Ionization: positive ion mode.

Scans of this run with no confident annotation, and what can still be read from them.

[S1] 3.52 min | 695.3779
- 56.050 | 5 <C3H6N+>
- 60.045 | 4 <C2H6NO+>
- 69.070 | 3
- 70.065 | 100 <C4H8N+>
- 71.069 | 4
- 72.081 | 28 <C4H10N+>
- 74.060 | 5 <C3H8NO+>
- 84.045 | 25 <C4H6NO+>
- 84.081 | 28 <C5H10N+>
- 86.097 | 74 <C5H12N+>
- 87.055 | 4
- 88.039 | 3
- 101.071 | 18 <C4H9N2O+>
- 102.055 | 10 <C4H8NO2+>
- 110.071 | 20 <C5H8N3+>
- 115.087 | 3
- 120.081 | 29 <C8H10N+>
- 126.022 | 21
- 127.087 | 5 <C6H11N2O+>
- 129.102 | 27 <C6H13N2O+>
- 136.076 | 10 <C8H10NO+>
- 155.082 | 6 <C7H11N2O2+>
- 159.076 | 3
- 159.092 | 3
- 173.129 | 4 <C8H17N2O2+>
- 183.150 | 4
- 184.886 | 3
- 185.092 | 3
- 201.124 | 5 <C9H17N2O3+>
- 217.082 | 4 <C8H13N2O5+>
- 242.115 | 6
- 254.156 | 3
- 320.163 | 4
- 337.256 | 4
- 462.269 | 6
- 480.278 | 11 <C32H36N2O2+•>
Interpretation: Likely formula C36H50N6O8 ([M+H]+, ion C36H51N6O8+). Class: Polypeptides. A better scan would help confirm this. Estimated probability 0.85.
Possible structures for C36H50N6O8 [M+H]+ (probability): CC(NC(=O)C(N)Cc1ccc(O)cc1)C(=O)N1CCCC1C(=O)NC(Cc1ccccc1)C(=O)NC(C(=O)NC(C(=O)O)C(C)C)C(C)C (in silico): 18%; none of these: 82%

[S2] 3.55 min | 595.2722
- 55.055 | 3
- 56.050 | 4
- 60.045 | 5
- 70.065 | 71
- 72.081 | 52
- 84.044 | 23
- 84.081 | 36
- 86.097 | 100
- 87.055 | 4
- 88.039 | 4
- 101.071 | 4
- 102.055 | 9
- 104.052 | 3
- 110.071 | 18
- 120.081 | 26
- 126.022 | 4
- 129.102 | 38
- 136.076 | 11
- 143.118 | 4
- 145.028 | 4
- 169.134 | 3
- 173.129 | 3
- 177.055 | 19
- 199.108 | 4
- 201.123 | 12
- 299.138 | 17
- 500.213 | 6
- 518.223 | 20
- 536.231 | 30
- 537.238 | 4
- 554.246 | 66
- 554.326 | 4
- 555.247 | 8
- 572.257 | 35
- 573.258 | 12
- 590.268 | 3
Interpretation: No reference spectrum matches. No confident formula. Small ions: 136.076 C8H10NO+, 129.102 C6H13N2O+, 120.081 C8H10N+, 110.071 C5H8N3+, 102.055 C4H8NO2+, 86.097 C5H12N+, 84.081 C5H10N+, 84.044 C4H6NO+, 72.081 C4H10N+, 70.065 C4H8N+.

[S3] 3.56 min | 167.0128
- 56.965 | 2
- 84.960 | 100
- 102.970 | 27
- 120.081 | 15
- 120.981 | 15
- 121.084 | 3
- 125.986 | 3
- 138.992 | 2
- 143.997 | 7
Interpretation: Likely calcium adduct ion: CaC5H7N2O2+. Estimated probability 0.86.

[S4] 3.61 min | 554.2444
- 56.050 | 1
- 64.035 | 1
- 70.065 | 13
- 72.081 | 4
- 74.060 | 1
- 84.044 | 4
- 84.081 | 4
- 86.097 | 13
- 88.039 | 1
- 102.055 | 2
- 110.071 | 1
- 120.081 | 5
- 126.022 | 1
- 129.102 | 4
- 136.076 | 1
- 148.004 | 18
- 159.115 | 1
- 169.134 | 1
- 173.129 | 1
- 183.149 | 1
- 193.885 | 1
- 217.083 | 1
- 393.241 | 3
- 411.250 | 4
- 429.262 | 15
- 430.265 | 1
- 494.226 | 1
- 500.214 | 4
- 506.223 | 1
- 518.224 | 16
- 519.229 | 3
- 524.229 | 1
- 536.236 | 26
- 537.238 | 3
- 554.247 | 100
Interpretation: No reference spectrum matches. No confident formula. Neutral losses: H2O to 536.236, 2 H2O to 518.224, 3 H2O to 500.214. Small ions: 129.102 C6H13N2O+, 120.081 C8H10N+, 102.055 C4H8NO2+, 86.097 C5H12N+, 84.081 C5H10N+, 84.044 C4H6NO+, 72.081 C4H10N+, 70.065 C4H8N+.

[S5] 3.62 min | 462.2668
- 81.070 | 12 <C6H9+>
- 85.065 | 6 <C5H9O+>
- 93.070 | 7 <C7H9+>
- 95.086 | 8 <C7H11+>
- 105.070 | 12 <C8H9+>
- 107.086 | 9 <C8H11+>
- 109.101 | 7 <C8H13+>
- 119.086 | 10 <C9H11+>
- 121.101 | 8 <C9H13+>
- 126.022 | 100 <C2H8NO3S+>
- 131.086 | 10 <C10H11+>
- 133.101 | 13 <C10H13+>
- 145.101 | 12 <C11H13+>
- 147.117 | 15 <C11H15+>
- 157.101 | 10 <C12H13+>
- 159.117 | 32 <C12H15+>
- 161.133 | 32 <C12H17+>
- 163.112 | 6 <C11H15O+>
- 171.117 | 7 <C13H15+>
- 173.133 | 11 <C13H17+>
- 175.112 | 6 <C12H15O+>
- 175.148 | 10 <C13H19+>
- 185.133 | 17 <C14H17+>
- 189.127 | 5 <C13H17O+>
- 197.133 | 7 <C15H17+>
- 199.148 | 31 <C15H19+>
- 208.064 | 25 <C7H14NO4S+>
- 209.133 | 12 <C16H17+>
- 211.148 | 8 <C16H19+>
- 213.164 | 20 <C16H21+>
- 223.149 | 7 <C17H19+>
- 227.144 | 9 <C16H19O+>
- 227.179 | 6 <C17H23+>
- 319.242 | 25 <C24H31+>
- 337.253 | 40 <C24H33O+>
- 462.268 | 49 <C26H40NO4S+ (precursor)>
Interpretation: Best ion formula, uncertain: C26H40NO4S+. May be an in-source fragment. Estimated probability 0.64.

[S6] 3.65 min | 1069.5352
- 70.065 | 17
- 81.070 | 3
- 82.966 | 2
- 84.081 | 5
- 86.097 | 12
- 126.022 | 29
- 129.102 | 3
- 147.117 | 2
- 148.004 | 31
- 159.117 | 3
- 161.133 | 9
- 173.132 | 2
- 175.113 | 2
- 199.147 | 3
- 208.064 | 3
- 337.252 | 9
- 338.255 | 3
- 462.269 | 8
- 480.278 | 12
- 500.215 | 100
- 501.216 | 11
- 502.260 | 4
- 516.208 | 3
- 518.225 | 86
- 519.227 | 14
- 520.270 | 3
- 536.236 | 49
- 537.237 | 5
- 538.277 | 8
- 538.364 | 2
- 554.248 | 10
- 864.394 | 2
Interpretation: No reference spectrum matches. No confident formula. Small ions: 161.133 C12H17+, 86.097 C5H12N+, 70.065 C4H8N+.

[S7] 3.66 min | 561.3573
- 60.045 | 3
- 69.070 | 3
- 70.066 | 8 <C4H8N+>
- 86.097 | 100 <C5H12N+>
- 104.053 | 3
- 117.066 | 3
- 120.081 | 3
- 126.022 | 53 <C2H8NO3S+>
- 128.018 | 3
- 132.102 | 11 <C6H14NO2+>
- 143.118 | 3
- 145.061 | 5 <C5H9N2O3+>
- 146.063 | 5 <C6H12NOS+>
- 159.116 | 6 <C12H15+>
- 161.133 | 5 <C12H17+>
- 173.130 | 4
- 174.058 | 4
- 183.114 | 4
- 189.123 | 7 <C8H17N2O3+>
- 199.148 | 3
- 201.124 | 4
- 208.064 | 3
- 213.164 | 3
- 240.134 | 4
- 276.154 | 7
- 287.142 | 15
- 319.242 | 5 <C16H35N2O2S+>
- 337.252 | 12 <C16H37N2O3S+>
- 338.256 | 5
- 355.263 | 8
- 462.267 | 18 <C26H40NO4S+ (loss of C2H13NO3)>
- 463.271 | 5
- 480.279 | 24 <C26H42NO5S+ (loss of C2H11NO2)>
- 481.279 | 6
- 492.403 | 6
- 561.357 | 4 <C28H53N2O7S+ (precursor)>
Interpretation: Best ion formula, uncertain: C28H53N2O7S+. Class: Steroids and steroid derivatives. Estimated probability 0.68.
Possible structures for C28H49NO7S [M+NH4]+ (probability): CCC1C(O)C2C3CCC(C(C)CCC(=O)NCCS(=O)(=O)O)C3(C)CC(O)C2C2(C)CCC(O)CC12: 10%; COC1(OC)CCC2(C)C(CC(O)C3C2CCC2(C)C(C(C)CCC(=O)NCCS(=O)(=O)O)CCC32)C1 (in silico): 6%; none of these: 84%

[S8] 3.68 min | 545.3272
- 70.065 | 3
- 81.070 | 2
- 85.065 | 3
- 86.097 | 3
- 95.086 | 2
- 107.086 | 2
- 108.012 | 2
- 119.086 | 2
- 121.101 | 2
- 126.022 | 100 <C2H8NO3S+>
- 133.102 | 2
- 135.117 | 2
- 145.102 | 3
- 147.117 | 5 <C11H15+>
- 159.117 | 10 <C12H15+>
- 161.133 | 9 <C12H17+>
- 173.132 | 4
- 175.112 | 2
- 175.148 | 3
- 185.132 | 2
- 199.148 | 4 <C15H19+>
- 208.064 | 6 <C7H14NO4S+>
- 209.132 | 2
- 213.164 | 3
- 223.149 | 3
- 227.143 | 2
- 319.242 | 10
- 337.253 | 23
- 338.256 | 3
- 355.264 | 13 <C24H35O2+>
- 450.268 | 2
- 462.268 | 26 <C26H40NO4S+ (loss of CH9NO3)>
- 463.271 | 5
- 480.279 | 38 <C26H42NO5S+ (loss of CH7NO2)>
- 481.282 | 7
- 498.289 | 2
Interpretation: Best ion formula, uncertain: C27H49N2O7S+. Estimated probability 0.55.

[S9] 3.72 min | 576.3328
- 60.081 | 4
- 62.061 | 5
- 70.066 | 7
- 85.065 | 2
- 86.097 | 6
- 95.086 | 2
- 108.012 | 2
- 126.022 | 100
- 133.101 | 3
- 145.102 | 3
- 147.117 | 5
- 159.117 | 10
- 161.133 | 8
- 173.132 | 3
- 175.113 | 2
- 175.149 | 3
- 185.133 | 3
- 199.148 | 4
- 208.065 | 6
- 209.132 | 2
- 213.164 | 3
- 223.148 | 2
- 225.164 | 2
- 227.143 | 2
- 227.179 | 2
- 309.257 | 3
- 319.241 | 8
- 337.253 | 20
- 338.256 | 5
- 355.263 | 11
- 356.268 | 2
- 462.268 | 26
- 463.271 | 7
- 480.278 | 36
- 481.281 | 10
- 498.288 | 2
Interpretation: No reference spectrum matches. No confident formula. Small ions: 161.133 C12H17+, 159.117 C12H15+, 147.117 C11H15+, 86.097 C5H12N+, 70.066 C4H8N+.

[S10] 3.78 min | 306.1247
- 55.055 | 4 <C4H7+>
- 57.071 | 4
- 67.055 | 4 <C5H7+>
- 69.070 | 5 <C5H9+>
- 79.055 | 1
- 81.070 | 7 <C6H9+>
- 83.086 | 8 <C6H11+>
- 85.065 | 4
- 93.070 | 3
- 95.086 | 5 <C7H11+>
- 105.070 | 5 <C8H9+>
- 107.085 | 3
- 109.101 | 2
- 113.060 | 2
- 121.089 | 1
- 121.102 | 1
- 126.022 | 5
- 126.091 | 6 <C7H12NO+>
- 138.092 | 4
- 143.086 | 1
- 145.102 | 1
- 147.117 | 1
- 159.117 | 2
- 161.133 | 1
- 180.102 | 100 <C10H14NO2+>
- 181.106 | 22
- 197.952 | 18
- 215.963 | 11
- 220.967 | 1
- 268.103 | 3
- 277.109 | 5
Interpretation: Tentatively 1-(2-fluorophenyl)-4-[(5-nitrofuran-2-yl)methyl]piperazine, O=[N+]([O-])c1ccc(CN2CCN(c3ccccc3F)CC2)o1 (C15H16FN3O3, [M+H]+). Estimated probability 0.54.
Possible structures for C15H16FN3O3 [M+H]+ (probability): 1-(2-fluorophenyl)-4-[(5-nitrofuran-2-yl)methyl]piperazine, O=[N+]([O-])c1ccc(CN2CCN(c3ccccc3F)CC2)o1: 54%; 1-(4-fluorophenyl)-4-[(5-nitrofuran-2-yl)methyl]piperazine, O=[N+]([O-])c1ccc(CN2CCN(c3ccc(F)cc3)CC2)o1: 6%; none of these: 40%

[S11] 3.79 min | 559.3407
- 69.070 | 3
- 70.066 | 8 <C4H8N+>
- 81.070 | 3
- 85.065 | 3
- 86.097 | 19 <C5H12N+>
- 120.081 | 7 <C8H10N+>
- 126.022 | 100 <C2H8NO3S+>
- 145.102 | 3
- 147.117 | 3
- 159.117 | 11 <C12H15+>
- 161.133 | 12 <C12H17+>
- 175.113 | 2
- 175.148 | 4
- 199.148 | 3
- 208.063 | 3
- 209.133 | 3
- 211.148 | 3
- 213.164 | 3
- 317.227 | 6 <C16H33N2O2S+>
- 319.243 | 8
- 335.237 | 12 <C16H35N2O3S+>
- 337.251 | 19 <C16H37N2O3S+>
- 338.258 | 3
- 353.249 | 3
- 355.263 | 9
- 356.268 | 3
- 460.253 | 3
- 462.269 | 22 <C26H40NO4S+ (loss of C2H11NO3)>
- 463.269 | 4
- 478.262 | 4
- 480.279 | 30 <C26H42NO5S+ (loss of C2H9NO2)>
- 481.281 | 8
- 496.275 | 8 <C26H42NO6S+ (loss of C2H9NO)>
- 518.224 | 9
- 524.241 | 7
- 536.236 | 7
Interpretation: Best ion formula, uncertain: C28H51N2O7S+. Estimated probability 0.59.
Possible structures for C28H47NO7S [M+NH4]+ (probability): CC(CCC(=O)NCCS(=O)(=O)O)C1CCC2C3C(=O)CC4CC(OCCO)CCC4(C)C3CCC12C (in silico): 11%; none of these: 89%

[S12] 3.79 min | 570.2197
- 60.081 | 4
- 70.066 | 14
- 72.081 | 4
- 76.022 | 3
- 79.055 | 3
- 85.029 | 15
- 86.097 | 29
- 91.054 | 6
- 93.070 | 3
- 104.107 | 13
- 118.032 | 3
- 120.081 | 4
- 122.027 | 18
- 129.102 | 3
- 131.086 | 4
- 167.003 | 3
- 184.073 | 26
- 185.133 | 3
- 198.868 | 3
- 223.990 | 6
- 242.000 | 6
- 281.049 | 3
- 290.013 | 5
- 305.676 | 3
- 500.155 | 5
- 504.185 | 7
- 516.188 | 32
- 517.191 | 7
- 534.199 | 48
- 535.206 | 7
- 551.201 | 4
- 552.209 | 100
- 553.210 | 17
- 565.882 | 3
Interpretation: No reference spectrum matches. Tentative formulas, best first: C33H30F2N3O4+, score 0.09. Neutral losses: H2O to 552.209, 2 H2O to 534.199, 3 H2O to 516.188. Small ions: 104.107 C5H14NO+, 91.054 C7H7+, 86.097 C5H12N+, 85.029 C4H5O2+, 70.066 C4H8N+.

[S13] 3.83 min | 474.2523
- 71.086 | 16 <C5H11+>
- 76.022 | 5 <C2H6NS+>
- 81.070 | 6 <C6H9+>
- 85.011 | 8 <C4H5S+>
- 85.029 | 14 <C4H5O2+>
- 86.006 | 8 <C3H4NS+>
- 86.097 | 4
- 93.070 | 5 <C7H9+>
- 99.080 | 14 <C6H11O+>
- 102.037 | 18 <C4H8NS+>
- 105.070 | 4
- 119.085 | 4
- 122.027 | 4
- 131.016 | 16 <C5H7O2S+>
- 131.086 | 6 <C10H11+>
- 132.012 | 100 <C4H6NO2S+>
- 133.101 | 5 <C10H13+>
- 134.027 | 4
- 146.027 | 5 <C5H8NO2S+>
- 147.118 | 4 <C11H15+>
- 148.043 | 92 <C5H10NO2S+>
- 157.101 | 8 <C12H13+>
- 175.112 | 7 <C12H15O+>
- 176.038 | 10 <C6H10NO3S+>
- 177.091 | 4
- 207.138 | 4 <C13H19O2+>
- 253.143 | 4
- 263.202 | 6 <C17H27O2+>
- 273.185 | 5 <C18H25O2+>
- 275.200 | 5 <C18H27O2+>
- 289.215 | 5
- 291.194 | 7
- 420.221 | 5 <C23H34NO4S+ (loss of 3 H2O)>
- 438.232 | 17 <C23H36NO5S+ (loss of 2 H2O)>
- 447.345 | 4
- 456.242 | 9 <C23H38NO6S+ (loss of H2O)>
Interpretation: Likely formula C23H39NO7S ([M+H]+, ion C23H40NO7S+). Class: Carboxylic acids and derivatives. Estimated probability 0.85.

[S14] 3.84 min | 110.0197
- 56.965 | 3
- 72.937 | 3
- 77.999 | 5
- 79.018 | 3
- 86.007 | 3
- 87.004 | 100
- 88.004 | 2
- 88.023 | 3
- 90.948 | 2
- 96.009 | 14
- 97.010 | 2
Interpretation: Likely magnesium adduct ion: MgC2H4N3O+. A better scan would help confirm this. Estimated probability 0.90.

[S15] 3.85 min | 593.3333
- 126.092 | 1
- 164.071 | 2
- 180.102 | 2
- 271.144 | 4
- 285.159 | 6 <C17H21N2O2+>
- 301.154 | 1
- 325.155 | 2
- 343.166 | 42 <C19H23N2O4+>
- 344.173 | 100 <C19H24N2O4+•>
- 345.177 | 10
- 468.250 | 11 <C26H34N3O5+>
- 469.257 | 7
- 552.231 | 1
- 593.334 | 25 <C33H45N4O6+ (precursor)>
Interpretation: Likely formula C33H44N4O6 ([M+H]+, ion C33H45N4O6+). Class: Tetrapyrroles and derivatives. Estimated probability 0.74.
Possible structures for C33H44N4O6 [M+H]+ (probability): CCC1=C(C)C(Cc2[nH]c(C=C3N=C(CC4NC(=O)C(C)C4CC)C(C)=C3CCC(=O)O)c(CCC(=O)O)c2C)NC1=O (in silico): 16%; none of these: 84%

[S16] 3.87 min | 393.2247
- 149.024 | 1
- 331.189 | 1
- 357.204 | 1
- 375.215 | 28 <C20H32NaO5+ (loss of H2O)>
- 376.218 | 3
- 393.225 | 100 <C20H34NaO6+ (precursor)>
Interpretation: Tentatively 6-keto-PGF1a, CCCCCC(O)C=CC1C(O)CC(O)C1CC(=O)CCCCC(=O)O (C20H34O6, [M+Na]+). Class: Fatty Acyls. Estimated probability 0.65.
Possible structures for C20H34O6 [M+Na]+ (probability): 6-keto-PGF1a, CCCCCC(O)C=CC1C(O)CC(O)C1CC(=O)CCCCC(=O)O: 65%; TXB2, CCCCCC(O)C=CC1OC(O)CC(O)C1CC=CCCCC(=O)O: 12%; 19R-Hydroxy-PGE1, CC(O)CCCC(O)C=CC1C(O)CC(=O)C1CCCCCCC(=O)O: 6%; none of these: 17%
